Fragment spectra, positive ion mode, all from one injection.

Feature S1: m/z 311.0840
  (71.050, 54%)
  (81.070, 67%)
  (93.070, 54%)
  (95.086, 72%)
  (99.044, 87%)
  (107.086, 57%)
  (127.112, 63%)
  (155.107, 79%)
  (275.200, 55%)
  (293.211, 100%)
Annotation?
By mass alone: 107.086 C8H11+, 95.086 C7H11+, 93.070 C7H9+, 81.070 C6H9+, 71.050 C4H7O+. No confident formula. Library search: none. Observed at 5.5 min.

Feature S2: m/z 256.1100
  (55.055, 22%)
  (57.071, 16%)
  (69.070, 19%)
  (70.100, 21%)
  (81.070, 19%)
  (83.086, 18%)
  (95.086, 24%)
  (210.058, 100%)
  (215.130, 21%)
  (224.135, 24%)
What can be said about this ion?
Best ion formula, uncertain: C13H19ClNO2+. A better scan would help confirm this. Some main peaks are unassigned, so the spectrum may be mixed. Observed at 5.8 min.

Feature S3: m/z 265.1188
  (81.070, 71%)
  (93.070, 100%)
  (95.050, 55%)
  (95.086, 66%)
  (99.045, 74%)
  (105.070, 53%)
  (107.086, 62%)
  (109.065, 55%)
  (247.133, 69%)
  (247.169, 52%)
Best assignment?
Best ion formula, uncertain: C13H17N2O4+. A better scan would help confirm this. Observed at 5.8 min.
Candidates for C13H16N2O4 [M+H]+, with the chance of each: Phenylacetylglutamine, NC(=O)CCC(NC(=O)Cc1ccccc1)C(=O)O 18%; other 82%
Fragment ions: 109.065 = C7H9O+; 107.086 = C8H11+; 105.070 = C8H9+; 99.045 = C5H7O2+; 95.086 = C7H11+; 95.050 = C6H7O+; 93.070 = C7H9+; 81.070 = C6H9+

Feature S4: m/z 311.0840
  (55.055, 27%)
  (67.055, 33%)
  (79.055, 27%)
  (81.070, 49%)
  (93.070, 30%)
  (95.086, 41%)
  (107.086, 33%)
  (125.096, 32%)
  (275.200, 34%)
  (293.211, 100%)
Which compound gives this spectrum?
By mass alone: 107.086 C8H11+, 95.086 C7H11+, 93.070 C7H9+, 81.070 C6H9+, 79.055 C6H7+, 67.055 C5H7+, 55.055 C4H7+. No confident formula. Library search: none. Observed at 6.1 min.

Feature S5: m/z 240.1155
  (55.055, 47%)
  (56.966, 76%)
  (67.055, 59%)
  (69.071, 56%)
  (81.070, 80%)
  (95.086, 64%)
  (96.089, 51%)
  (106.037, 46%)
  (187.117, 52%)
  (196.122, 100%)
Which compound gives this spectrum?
By mass alone: 95.086 C7H11+, 81.070 C6H9+, 69.071 C5H9+, 67.055 C5H7+, 55.055 C4H7+. No confident formula. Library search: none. Observed at 6.1 min.

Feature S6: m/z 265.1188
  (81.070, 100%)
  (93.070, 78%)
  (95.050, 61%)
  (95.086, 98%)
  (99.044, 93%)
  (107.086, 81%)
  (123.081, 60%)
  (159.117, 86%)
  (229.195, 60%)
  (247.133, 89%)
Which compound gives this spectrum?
Composition C13H17N2O4+; not identified further. A better scan would help confirm this. Observed at 6.3 min.
Fragment ions: 159.117 = C12H15+; 107.086 = C8H11+; 99.044 = C5H7O2+; 95.086 = C7H11+; 95.050 = C6H7O+; 93.070 = C7H9+; 81.070 = C6H9+

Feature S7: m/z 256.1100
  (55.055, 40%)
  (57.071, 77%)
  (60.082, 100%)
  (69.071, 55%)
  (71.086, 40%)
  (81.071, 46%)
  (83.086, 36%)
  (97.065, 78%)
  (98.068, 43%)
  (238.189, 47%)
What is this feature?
Best ion formula, uncertain: C13H19ClNO2+. A better scan would help confirm this. Observed at 6.4 min.
Fragment ions: 97.065 = C6H9O+; 83.086 = C6H11+; 81.071 = C6H9+; 71.086 = C5H11+; 69.071 = C5H9+; 60.082 = C3H10N+; 57.071 = C4H9+; 55.055 = C4H7+

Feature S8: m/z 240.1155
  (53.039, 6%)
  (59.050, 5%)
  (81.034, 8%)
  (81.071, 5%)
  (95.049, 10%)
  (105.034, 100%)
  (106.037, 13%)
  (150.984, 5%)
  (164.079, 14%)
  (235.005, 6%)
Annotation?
Best ion formula, uncertain: C13H19ClNO+. Observed at 6.7 min.
Fragment ions: 105.034 = C7H5O+; 95.049 = C6H7O+; 81.071 = C6H9+; 81.034 = C5H5O+; 59.050 = C3H7O+; 53.039 = C4H5+

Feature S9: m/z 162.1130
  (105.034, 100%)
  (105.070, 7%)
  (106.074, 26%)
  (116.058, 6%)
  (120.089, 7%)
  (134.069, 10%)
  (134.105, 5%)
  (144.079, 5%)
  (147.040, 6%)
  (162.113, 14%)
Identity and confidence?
Composition C7H16NO3+; not identified further. A better scan would help confirm this. Some main peaks are unassigned, so the spectrum may be mixed. Observed at 6.8 min.

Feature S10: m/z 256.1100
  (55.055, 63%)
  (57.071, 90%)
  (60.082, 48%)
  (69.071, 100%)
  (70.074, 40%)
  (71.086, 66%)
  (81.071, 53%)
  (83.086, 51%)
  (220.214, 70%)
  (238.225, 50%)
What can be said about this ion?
Best ion formula, uncertain: C13H19ClNO2+. A better scan would help confirm this. Observed at 6.8 min.
Fragment ions: 83.086 = C6H11+; 81.071 = C6H9+; 71.086 = C5H11+; 69.071 = C5H9+; 60.082 = C3H10N+; 57.071 = C4H9+; 55.055 = C4H7+

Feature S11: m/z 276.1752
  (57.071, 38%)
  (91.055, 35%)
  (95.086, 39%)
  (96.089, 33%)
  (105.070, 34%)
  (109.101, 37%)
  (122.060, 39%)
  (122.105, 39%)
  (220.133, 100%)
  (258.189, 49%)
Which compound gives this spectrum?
Composition C20H22N+; not identified further. A better scan would help confirm this. Observed at 6.9 min.

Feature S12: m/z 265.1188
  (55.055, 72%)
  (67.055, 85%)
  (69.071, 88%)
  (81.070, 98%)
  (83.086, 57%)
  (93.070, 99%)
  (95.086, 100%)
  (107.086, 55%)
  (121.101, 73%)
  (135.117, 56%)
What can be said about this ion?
Composition C13H17N2O4+; not identified further. A better scan would help confirm this. Observed at 7.0 min.
Fragment ions: 135.117 = C10H15+; 107.086 = C8H11+; 95.086 = C7H11+; 93.070 = C7H9+; 83.086 = C6H11+; 81.070 = C6H9+; 69.071 = C5H9+; 67.055 = C5H7+; 55.055 = C4H7+

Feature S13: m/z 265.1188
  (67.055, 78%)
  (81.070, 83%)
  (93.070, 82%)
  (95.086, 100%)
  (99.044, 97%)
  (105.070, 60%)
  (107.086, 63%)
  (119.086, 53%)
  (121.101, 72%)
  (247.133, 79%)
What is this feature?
Likely Phenylacetylglutamine, NC(=O)CCC(NC(=O)Cc1ccccc1)C(=O)O (C13H16N2O4, [M+H]+). A better scan would help confirm this. Observed at 7.5 min.
Candidates for C13H16N2O4 [M+H]+, with the chance of each: Phenylacetylglutamine, NC(=O)CCC(NC(=O)Cc1ccccc1)C(=O)O 75%; other 25%
Fragment ions: 119.086 = C9H11+; 107.086 = C8H11+; 105.070 = C8H9+; 99.044 = C5H7O2+; 95.086 = C7H11+; 93.070 = C7H9+ from *Cc1ccccc1; 81.070 = C6H9+; 67.055 = C5H7+

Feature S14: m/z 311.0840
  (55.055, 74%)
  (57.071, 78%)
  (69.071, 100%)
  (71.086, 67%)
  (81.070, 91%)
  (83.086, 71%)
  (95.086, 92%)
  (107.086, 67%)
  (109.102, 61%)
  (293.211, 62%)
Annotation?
By mass alone: 109.102 C8H13+, 107.086 C8H11+, 95.086 C7H11+, 83.086 C6H11+, 81.070 C6H9+, 71.086 C5H11+, 69.071 C5H9+, 57.071 C4H9+, 55.055 C4H7+. Tentative formulas, best first: C18H16O3P+ 0.45; C19H16ClO2+ 0.45. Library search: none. Observed at 7.7 min.

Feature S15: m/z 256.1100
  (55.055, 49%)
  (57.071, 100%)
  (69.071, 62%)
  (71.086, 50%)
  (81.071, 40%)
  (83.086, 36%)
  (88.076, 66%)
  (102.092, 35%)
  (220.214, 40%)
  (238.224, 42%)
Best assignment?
Likely formula C13H18ClNO2 ([M+H]+, ion C13H19ClNO2+). A better scan would help confirm this. Observed at 7.8 min.
Fragment ions: 102.092 = C5H12NO+; 88.076 = C4H10NO+; 83.086 = C6H11+; 81.071 = C6H9+; 71.086 = C5H11+; 69.071 = C5H9+; 57.071 = C4H9+; 55.055 = C4H7+

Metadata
Source given for the study: chemicals
Instrument: Q Exactive Plus
Study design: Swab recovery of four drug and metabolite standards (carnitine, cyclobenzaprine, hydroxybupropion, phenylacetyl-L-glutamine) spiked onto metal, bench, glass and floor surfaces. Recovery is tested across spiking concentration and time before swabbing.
Material: cyclobenzaprine
Setting: Metal surface
Dose: 0.01 uM
Time: 10080 min
Dataset: Swabbing Project Massive Documents data
